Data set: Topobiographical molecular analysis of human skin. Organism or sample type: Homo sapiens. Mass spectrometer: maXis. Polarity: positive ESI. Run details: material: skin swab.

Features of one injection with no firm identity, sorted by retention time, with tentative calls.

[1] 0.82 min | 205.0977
mass=190.0779 | height=3; mass=189.0741 | height=13; mass=188.0708 | height=100 | ion=C11H10NO2+ (loss of NH3); mass=187.8997 | height=3; mass=181.9460 | height=3; mass=180.0181 | height=3; mass=177.9540 | height=3; mass=176.0838 | height=4; mass=170.0618 | height=3; mass=163.9387 | height=8; mass=161.0742 | height=4; mass=160.0916 | height=3; mass=159.0905 | height=8 | ion=C10H11N2+ tryptophan immonium; mass=158.1505 | height=3; mass=157.1400 | height=3; mass=147.0632 | height=8; mass=146.9378 | height=4; mass=146.0616 | height=18; mass=145.9276 | height=6; mass=144.0809 | height=19 | ion=C10H10N+ (loss of CH3NO2); mass=143.9932 | height=4; mass=143.0714 | height=3; mass=142.0649 | height=3; mass=140.0531 | height=3; mass=132.0854 | height=4; mass=130.0655 | height=6 | ion=C9H8N+ indolylmethyl (quinolinium); mass=125.0079 | height=3; mass=118.0640 | height=16 | ion=C8H8N+ (loss of C3H5NO2); mass=117.0589 | height=3; mass=116.9529 | height=3; mass=116.0605 | height=3; mass=115.0547 | height=9 | ion=C9H7+ (loss of C2H6N2O2); mass=105.0693 | height=3; mass=103.0514 | height=4; mass=96.9582 | height=3; mass=91.0531 | height=13 | ion=C7H7+ (loss of C4H6N2O2)
Identity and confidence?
Likely Tryptophan, NC(Cc1c[nH]c2ccccc12)C(=O)O (C11H12N2O2, [M+H]+). Class: Indoles and derivatives.
Ranked candidates for C11H12N2O2 [M+H]+: Tryptophan, NC(Cc1c[nH]c2ccccc12)C(=O)O 79%; not listed 21%

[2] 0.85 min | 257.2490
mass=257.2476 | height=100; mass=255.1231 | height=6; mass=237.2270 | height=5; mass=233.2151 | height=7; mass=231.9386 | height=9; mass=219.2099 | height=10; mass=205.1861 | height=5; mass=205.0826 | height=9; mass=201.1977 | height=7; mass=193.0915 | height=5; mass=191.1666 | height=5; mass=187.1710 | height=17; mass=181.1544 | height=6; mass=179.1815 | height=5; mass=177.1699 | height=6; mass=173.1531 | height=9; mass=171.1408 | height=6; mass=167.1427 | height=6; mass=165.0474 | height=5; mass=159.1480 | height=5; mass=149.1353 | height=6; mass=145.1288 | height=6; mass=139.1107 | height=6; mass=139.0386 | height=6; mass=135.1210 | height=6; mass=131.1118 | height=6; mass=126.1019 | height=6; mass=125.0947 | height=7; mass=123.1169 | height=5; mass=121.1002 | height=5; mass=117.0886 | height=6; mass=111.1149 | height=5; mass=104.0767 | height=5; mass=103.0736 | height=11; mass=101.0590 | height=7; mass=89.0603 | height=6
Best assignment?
Best ion formula, uncertain: C16H33O2+.

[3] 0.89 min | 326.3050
mass=318.3089 | height=4; mass=318.2745 | height=3; mass=304.2902 | height=4; mass=303.2899 | height=18; mass=287.2834 | height=5; mass=286.2801 | height=19; mass=285.2789 | height=100 | ion=C18H37O2+ (loss of C2H3N); mass=284.1786 | height=4; mass=267.2687 | height=11 | ion=C18H35O+ (loss of C2H5NO); mass=266.2386 | height=3; mass=256.7450 | height=4; mass=251.0995 | height=4; mass=249.2551 | height=5 | ion=C18H33+ (loss of C2H7NO2); mass=247.2387 | height=6 | ion=C18H31+ (loss of C2H9NO2); mass=191.1650 | height=3; mass=184.0847 | height=3; mass=177.1671 | height=3; mass=173.1597 | height=4; mass=168.9732 | height=3; mass=167.1484 | height=4; mass=166.0910 | height=3; mass=165.0907 | height=3; mass=153.1632 | height=3; mass=153.1286 | height=4; mass=151.1473 | height=5 | ion=C11H19+ (loss of C9H21NO2); mass=150.1338 | height=4; mass=149.1294 | height=9; mass=147.0511 | height=3; mass=135.1166 | height=3; mass=134.0876 | height=4; mass=124.1203 | height=6; mass=117.0905 | height=4; mass=110.1049 | height=3; mass=109.1048 | height=5; mass=105.0713 | height=3; mass=95.0823 | height=6
What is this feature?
Best ion formula, uncertain: C20H40NO2+. This scan alone may not settle the call.

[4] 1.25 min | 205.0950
mass=205.0910 | height=10; mass=203.0546 | height=5; mass=190.0783 | height=4; mass=189.0742 | height=31; mass=188.0702 | height=100 | ion=C11H10NO2+ (loss of NH3); mass=183.0235 | height=5; mass=170.0588 | height=8 | ion=C11H8NO+ (loss of H2O + NH3); mass=163.9381 | height=5; mass=161.9636 | height=4; mass=159.0890 | height=3; mass=146.0592 | height=30 | ion=C9H8NO+ (loss of C2H5NO); mass=145.0833 | height=4; mass=144.0826 | height=9; mass=143.0744 | height=8; mass=142.0654 | height=9 | ion=C10H8N+ (loss of CH5NO2); mass=140.0484 | height=4; mass=132.0767 | height=13; mass=130.0651 | height=4 | ion=C9H8N+ indolylmethyl (quinolinium); mass=118.0645 | height=20 | ion=C8H8N+ (loss of C3H5NO2); mass=117.0562 | height=16; mass=116.0580 | height=4; mass=115.0527 | height=27 | ion=C9H7+ (loss of C2H6N2O2); mass=105.0683 | height=5 | ion=C8H9+ (loss of C3H4N2O2); mass=103.0549 | height=4 | ion=C8H7+ (loss of C3H6N2O2); mass=91.0546 | height=5 | ion=C7H7+ (loss of C4H6N2O2)
Which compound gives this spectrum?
Likely Tryptophan, NC(Cc1c[nH]c2ccccc12)C(=O)O (C11H12N2O2, [M+H]+). Class: Indoles and derivatives.
Ranked candidates for C11H12N2O2 [M+H]+: Tryptophan, NC(Cc1c[nH]c2ccccc12)C(=O)O 80%; not listed 20%

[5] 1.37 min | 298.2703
mass=289.2788 | height=5; mass=280.1411 | height=6; mass=279.2334 | height=5; mass=276.2532 | height=4; mass=275.2583 | height=42; mass=275.2147 | height=5; mass=263.1496 | height=5; mass=258.2512 | height=45; mass=257.2470 | height=100 | ion=C16H33O2+ (loss of C2H3N); mass=240.2399 | height=4; mass=239.2390 | height=15; mass=237.2197 | height=5 | ion=C16H29O+ (loss of C2H7NO); mass=215.1950 | height=6; mass=212.0682 | height=7; mass=210.9666 | height=7; mass=201.1863 | height=10; mass=187.1646 | height=10; mass=178.1742 | height=5; mass=177.1540 | height=5; mass=177.1222 | height=5; mass=151.1514 | height=5; mass=150.1339 | height=5; mass=143.1075 | height=6 | ion=C8H15O2+ (loss of C10H21N); mass=139.1097 | height=9 | ion=C9H15O+ (loss of C9H21NO); mass=135.1233 | height=5; mass=125.0976 | height=12; mass=123.1150 | height=6 | ion=C9H15+ (loss of C9H21NO2); mass=121.1065 | height=7; mass=117.0907 | height=10 | ion=C6H13O2+ (loss of C12H23N); mass=113.1338 | height=5 | ion=C8H17+ (loss of C10H19NO2); mass=109.1037 | height=19; mass=104.0792 | height=6; mass=103.0732 | height=6 | ion=C5H11O2+ (loss of C13H25N); mass=101.0650 | height=5
What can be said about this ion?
Best ion formula, uncertain: C18H36NO2+. This scan alone may not settle the call.

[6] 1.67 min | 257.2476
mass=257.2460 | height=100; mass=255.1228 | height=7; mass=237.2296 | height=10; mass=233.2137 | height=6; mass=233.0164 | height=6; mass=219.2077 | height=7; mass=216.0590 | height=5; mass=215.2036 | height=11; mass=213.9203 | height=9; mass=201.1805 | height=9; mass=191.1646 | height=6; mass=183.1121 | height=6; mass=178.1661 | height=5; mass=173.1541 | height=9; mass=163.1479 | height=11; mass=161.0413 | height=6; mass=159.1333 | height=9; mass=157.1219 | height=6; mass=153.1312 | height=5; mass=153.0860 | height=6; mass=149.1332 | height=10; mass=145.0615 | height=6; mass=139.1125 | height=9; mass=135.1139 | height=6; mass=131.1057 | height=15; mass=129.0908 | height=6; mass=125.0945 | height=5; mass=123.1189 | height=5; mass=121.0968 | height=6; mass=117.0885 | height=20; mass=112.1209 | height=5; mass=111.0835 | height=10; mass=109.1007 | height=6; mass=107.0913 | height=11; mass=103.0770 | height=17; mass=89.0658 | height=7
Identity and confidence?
Composition C16H33O2+; not identified further.

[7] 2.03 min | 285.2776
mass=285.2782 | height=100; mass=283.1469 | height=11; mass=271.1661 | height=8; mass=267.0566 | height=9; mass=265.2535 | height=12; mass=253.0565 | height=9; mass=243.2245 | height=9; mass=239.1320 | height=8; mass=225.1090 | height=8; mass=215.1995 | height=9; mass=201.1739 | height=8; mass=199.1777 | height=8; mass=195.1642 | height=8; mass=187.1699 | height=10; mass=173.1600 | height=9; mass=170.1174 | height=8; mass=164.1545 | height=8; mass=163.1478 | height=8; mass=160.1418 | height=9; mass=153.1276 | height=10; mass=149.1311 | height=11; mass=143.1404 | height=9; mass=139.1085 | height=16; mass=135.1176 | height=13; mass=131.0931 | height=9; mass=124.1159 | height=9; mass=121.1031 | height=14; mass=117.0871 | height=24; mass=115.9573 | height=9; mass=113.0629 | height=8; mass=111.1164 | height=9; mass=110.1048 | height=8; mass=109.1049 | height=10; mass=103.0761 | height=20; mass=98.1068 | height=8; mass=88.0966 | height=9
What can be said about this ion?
Best ion formula, uncertain: C18H37O2+. This scan alone may not settle the call.

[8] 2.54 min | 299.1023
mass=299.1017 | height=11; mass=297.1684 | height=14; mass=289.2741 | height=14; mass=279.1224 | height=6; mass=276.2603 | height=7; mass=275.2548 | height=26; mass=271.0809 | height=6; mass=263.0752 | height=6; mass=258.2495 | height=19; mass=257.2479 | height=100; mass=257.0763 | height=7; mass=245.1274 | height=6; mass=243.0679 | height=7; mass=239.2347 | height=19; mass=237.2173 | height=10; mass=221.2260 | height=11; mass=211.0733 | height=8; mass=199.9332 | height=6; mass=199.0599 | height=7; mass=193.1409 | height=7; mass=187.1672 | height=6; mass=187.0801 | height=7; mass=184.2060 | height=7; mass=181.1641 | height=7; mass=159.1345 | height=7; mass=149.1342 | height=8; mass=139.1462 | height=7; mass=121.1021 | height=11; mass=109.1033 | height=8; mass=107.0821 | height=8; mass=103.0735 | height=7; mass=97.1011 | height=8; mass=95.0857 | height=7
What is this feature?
Best ion formula, uncertain: C14H16N2NaO4+. Another ion of the same compound would help confirm this. Some main peaks are unassigned, so the spectrum may be mixed.

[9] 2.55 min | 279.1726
mass=279.1685 | height=14 | ion=C15H23N2O3+ precursor; mass=277.1183 | height=19; mass=271.1660 | height=9; mass=245.1336 | height=8; mass=245.0993 | height=10; mass=243.1554 | height=14; mass=234.1936 | height=10; mass=233.1642 | height=20 | ion=C14H21N2O+ (loss of CH2O2); mass=232.1313 | height=10 | ion=C14H18NO2+ (loss of CH5NO); mass=231.1106 | height=14 | ion=C13H15N2O2+ (loss of C2H8O); mass=225.1626 | height=8; mass=218.0419 | height=8; mass=213.1029 | height=8 | ion=C13H13N2O+ (loss of C2H10O2); mass=211.0790 | height=11; mass=205.0538 | height=9; mass=201.9143 | height=9; mass=197.1597 | height=7; mass=197.1151 | height=7 | ion=C11H17O3+ (loss of C4H6N2); mass=175.1142 | height=9; mass=174.9406 | height=7; mass=171.0989 | height=11 | ion=C9H15O3+ (loss of C6H8N2); mass=167.0898 | height=8; mass=166.0871 | height=25 | ion=C9H12NO2+ (loss of C6H11NO); mass=159.0693 | height=9; mass=156.0745 | height=8; mass=151.0364 | height=10 | ion=C8H7O3+ (loss of C7H16N2); mass=135.0330 | height=9; mass=133.0970 | height=13 | ion=C5H13N2O2+ (loss of C10H10O); mass=132.1021 | height=14 | ion=C6H14NO2+ (loss of C9H9NO); mass=121.0827 | height=9; mass=120.0807 | height=100 | ion=C8H10N+ (loss of C7H13NO3); mass=109.1015 | height=8 | ion=C8H13+ (loss of C7H10N2O3); mass=103.0522 | height=13 | ion=C8H7+ (loss of C7H16N2O3); mass=103.0190 | height=7; mass=102.0506 | height=8; mass=93.0721 | height=8
What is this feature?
Best ion formula, uncertain: C15H23N2O3+. Class: Carboxylic acids and derivatives.

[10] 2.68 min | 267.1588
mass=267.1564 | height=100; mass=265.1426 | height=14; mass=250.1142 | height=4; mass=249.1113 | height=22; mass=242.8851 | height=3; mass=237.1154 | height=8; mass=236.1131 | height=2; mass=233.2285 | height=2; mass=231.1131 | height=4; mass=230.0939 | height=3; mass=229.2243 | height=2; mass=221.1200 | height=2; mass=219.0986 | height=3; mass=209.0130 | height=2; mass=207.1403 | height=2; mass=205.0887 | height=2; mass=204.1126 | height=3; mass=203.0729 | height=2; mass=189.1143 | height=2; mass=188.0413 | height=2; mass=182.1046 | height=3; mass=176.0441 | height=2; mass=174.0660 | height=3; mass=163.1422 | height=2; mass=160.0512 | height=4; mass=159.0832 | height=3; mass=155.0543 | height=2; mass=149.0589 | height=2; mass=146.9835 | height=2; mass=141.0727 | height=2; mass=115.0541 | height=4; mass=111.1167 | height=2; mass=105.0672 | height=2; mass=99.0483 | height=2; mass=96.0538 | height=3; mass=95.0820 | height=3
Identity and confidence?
Best ion formula, uncertain: C15H23O4+. This scan alone may not settle the call.

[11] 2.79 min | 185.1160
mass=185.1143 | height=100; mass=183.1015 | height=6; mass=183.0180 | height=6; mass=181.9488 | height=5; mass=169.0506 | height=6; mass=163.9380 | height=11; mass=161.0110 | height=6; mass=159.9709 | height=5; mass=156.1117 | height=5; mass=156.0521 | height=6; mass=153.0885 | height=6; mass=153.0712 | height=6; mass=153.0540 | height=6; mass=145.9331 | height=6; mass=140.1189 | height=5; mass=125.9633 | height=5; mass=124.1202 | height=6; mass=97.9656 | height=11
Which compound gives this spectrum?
Best ion formula, uncertain: C10H17O3+. This scan alone may not settle the call.

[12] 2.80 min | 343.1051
mass=343.1052 | height=11; mass=341.2362 | height=8; mass=341.1946 | height=12; mass=325.0925 | height=14 | ion=C15H17O8+ (loss of H2O); mass=319.0977 | height=8; mass=313.1379 | height=8; mass=303.8391 | height=8; mass=303.0910 | height=8; mass=286.0719 | height=8; mass=283.0891 | height=11; mass=270.1880 | height=8; mass=267.0955 | height=8; mass=241.1252 | height=8; mass=218.1212 | height=8; mass=207.1145 | height=8; mass=199.0595 | height=36 | ion=C9H11O5+ (loss of C6H8O4); mass=191.1099 | height=13; mass=191.0357 | height=12; mass=182.0531 | height=21; mass=181.0481 | height=100 | ion=C9H9O4+ (loss of C6H10O5); mass=180.1006 | height=9; mass=177.0887 | height=10 | ion=C11H13O2+ (loss of C4H6O7); mass=164.0780 | height=8; mass=163.0763 | height=12 | ion=C10H11O2+ (loss of C5H8O7); mass=153.0482 | height=8; mass=139.0436 | height=8; mass=138.0298 | height=8; mass=137.0971 | height=8 | ion=C9H13O+; mass=137.0572 | height=9 | ion=C8H9O2+; mass=135.0169 | height=10; mass=123.0099 | height=10; mass=113.0596 | height=8 | ion=C6H9O2+; mass=108.0864 | height=8; mass=108.0199 | height=8; mass=98.9890 | height=8; mass=97.0261 | height=8 | ion=C5H5O2+
Which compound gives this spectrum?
Best ion formula, uncertain: C15H19O9+. This scan alone may not settle the call.
Ranked candidates for C15H20O10 [M+H-H2O]+: COc1cc(C(=O)OCC2OC(O)C(O)C(O)C2O)cc(OC)c1O 22%; Benzoic acid + 1O, 2MeO, O-Hex, COc1cc(C(=O)OC2OC(CO)C(O)C(O)C2O)cc(OC)c1O 6%; Glucosyringic acid, COc1cc(C(=O)O)cc(OC)c1OC1OC(CO)C(O)C(O)C1O 5%; not listed 67%

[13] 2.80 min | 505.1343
mass=505.1324 | height=100 | ion=C22H26NaO12+ precursor; mass=503.2598 | height=5; mass=503.1797 | height=6; mass=433.2202 | height=7; mass=432.1036 | height=7; mass=423.1042 | height=8; mass=417.2195 | height=7; mass=379.1290 | height=7; mass=363.8781 | height=8; mass=345.1182 | height=10 | ion=C15H21O9+ (loss of C7H5NaO3); mass=331.1388 | height=8 | ion=C15H23O8+ (loss of C7H3NaO4); mass=325.0886 | height=7; mass=303.0806 | height=7 | ion=C14H16NaO6+; mass=291.0364 | height=7 | ion=C10H11O10+; mass=272.1622 | height=12; mass=267.1626 | height=7; mass=261.1150 | height=7; mass=255.0275 | height=7; mass=247.0948 | height=6; mass=239.1135 | height=7 | ion=C9H19O7+; mass=224.0482 | height=7; mass=220.0369 | height=8; mass=209.1549 | height=10 | ion=C13H21O2+; mass=192.1585 | height=8; mass=191.0742 | height=7; mass=181.1668 | height=7; mass=181.0474 | height=10; mass=175.1484 | height=7 | ion=C13H19+; mass=149.1439 | height=8; mass=145.0735 | height=7; mass=137.1297 | height=7; mass=133.1017 | height=7 | ion=C10H13+; mass=123.0439 | height=8 | ion=C7H7O2+; mass=120.0890 | height=7; mass=116.0686 | height=7; mass=115.0854 | height=7
Best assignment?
Best ion formula, uncertain: C22H26NaO12+. Another ion of the same compound would help confirm this.

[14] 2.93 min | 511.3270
mass=509.4534 | height=7; mass=509.2829 | height=16; mass=492.2127 | height=7; mass=471.2119 | height=10; mass=429.1493 | height=8; mass=372.2348 | height=7; mass=344.1251 | height=7; mass=342.1511 | height=7; mass=333.1822 | height=8; mass=328.1389 | height=7; mass=325.0991 | height=9; mass=315.0651 | height=7; mass=303.0871 | height=7; mass=285.1231 | height=7; mass=279.1133 | height=7; mass=279.0336 | height=10; mass=269.1646 | height=5; mass=268.1578 | height=18; mass=267.1566 | height=100; mass=267.0433 | height=8; mass=265.1408 | height=7; mass=243.0740 | height=7; mass=239.1194 | height=7; mass=227.0600 | height=7; mass=221.0968 | height=8 | ion=C16H13O+; mass=193.0911 | height=8; mass=184.1276 | height=7; mass=182.0495 | height=8; mass=181.0479 | height=15; mass=178.0651 | height=8; mass=147.0871 | height=10; mass=131.0497 | height=7 | ion=C9H7O+; mass=122.0336 | height=11
What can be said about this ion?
Composition C26H48NaO8+; not identified further. This scan alone may not settle the call.

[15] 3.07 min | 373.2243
mass=339.1861 | height=8; mass=332.2321 | height=8; mass=325.1402 | height=8; mass=302.2641 | height=9; mass=294.9703 | height=9; mass=286.9096 | height=9; mass=281.0699 | height=9; mass=277.1538 | height=9; mass=269.1920 | height=10; mass=233.0770 | height=8; mass=223.1265 | height=9; mass=212.1703 | height=9; mass=211.1678 | height=100 | ion=C13H23O2+ (loss of C6H10O5); mass=209.1566 | height=8; mass=205.0537 | height=8; mass=193.1590 | height=31 | ion=C13H21O+ (loss of C6H12O6); mass=182.1125 | height=8; mass=175.1458 | height=28 | ion=C13H19+ (loss of C6H14O7); mass=167.0685 | height=8 | ion=C9H11O3+; mass=153.0908 | height=7 | ion=C9H13O2+; mass=152.0716 | height=9; mass=152.0496 | height=7; mass=149.0558 | height=9; mass=143.1093 | height=8; mass=137.0955 | height=12 | ion=C9H13O+; mass=135.1161 | height=18 | ion=C10H15+; mass=134.9683 | height=8; mass=134.1035 | height=9; mass=133.0829 | height=10; mass=123.0797 | height=14 | ion=C8H11O+; mass=121.1064 | height=8; mass=119.0871 | height=10; mass=109.1007 | height=14 | ion=C8H13+; mass=107.0846 | height=15 | ion=C8H11+; mass=95.0878 | height=8; mass=91.0544 | height=9 | ion=C7H7+
Identity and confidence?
C19H33O7+; most likely C19H32O7 as [M+H]+. No structure assigned.

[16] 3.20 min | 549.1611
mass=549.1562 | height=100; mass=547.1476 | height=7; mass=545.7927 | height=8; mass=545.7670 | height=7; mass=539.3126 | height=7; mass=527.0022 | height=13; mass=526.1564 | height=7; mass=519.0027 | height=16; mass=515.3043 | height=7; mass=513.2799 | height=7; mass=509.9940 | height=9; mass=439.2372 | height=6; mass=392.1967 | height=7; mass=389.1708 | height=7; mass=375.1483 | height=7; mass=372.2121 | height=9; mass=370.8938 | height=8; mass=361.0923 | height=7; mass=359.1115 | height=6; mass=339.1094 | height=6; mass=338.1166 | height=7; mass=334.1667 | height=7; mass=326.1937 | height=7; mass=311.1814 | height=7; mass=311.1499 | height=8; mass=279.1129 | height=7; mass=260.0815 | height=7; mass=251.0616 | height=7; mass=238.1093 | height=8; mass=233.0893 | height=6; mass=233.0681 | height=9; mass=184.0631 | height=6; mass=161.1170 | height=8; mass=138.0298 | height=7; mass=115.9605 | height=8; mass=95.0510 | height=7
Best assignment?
Best ion formula, uncertain: C24H30NaO13+. Another ion of the same compound would help confirm this.
